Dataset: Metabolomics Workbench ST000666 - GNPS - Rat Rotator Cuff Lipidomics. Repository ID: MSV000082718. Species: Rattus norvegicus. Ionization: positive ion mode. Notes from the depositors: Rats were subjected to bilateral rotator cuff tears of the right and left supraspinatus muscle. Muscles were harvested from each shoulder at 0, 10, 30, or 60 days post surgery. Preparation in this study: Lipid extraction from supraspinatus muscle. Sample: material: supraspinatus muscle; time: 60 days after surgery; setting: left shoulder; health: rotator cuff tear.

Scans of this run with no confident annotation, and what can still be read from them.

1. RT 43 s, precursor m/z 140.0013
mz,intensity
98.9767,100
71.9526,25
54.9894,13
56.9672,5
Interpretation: Likely inorganic or metal-containing ion.

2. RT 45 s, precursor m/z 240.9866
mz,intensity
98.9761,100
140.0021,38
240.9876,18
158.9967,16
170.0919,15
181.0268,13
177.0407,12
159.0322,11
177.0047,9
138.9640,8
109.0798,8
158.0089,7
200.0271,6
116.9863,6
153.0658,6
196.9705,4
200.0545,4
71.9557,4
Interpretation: Likely metal adduct ion.

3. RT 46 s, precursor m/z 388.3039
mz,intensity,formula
370.2941,100,C21H40NO4+
388.3048,50,C21H42NO5+ precursor
331.1339,29,
175.0145,18,
237.0816,16,
195.0346,13,
311.2185,12,
277.2138,8,
328.0054,7,
261.0251,7,
363.0231,6,
295.2168,6,
85.0292,5,C4H5O2+
345.0139,5,
370.3250,4,
275.0716,4,
335.2875,4,
332.1335,4,
Interpretation: Ion formula probably C21H42NO5+.
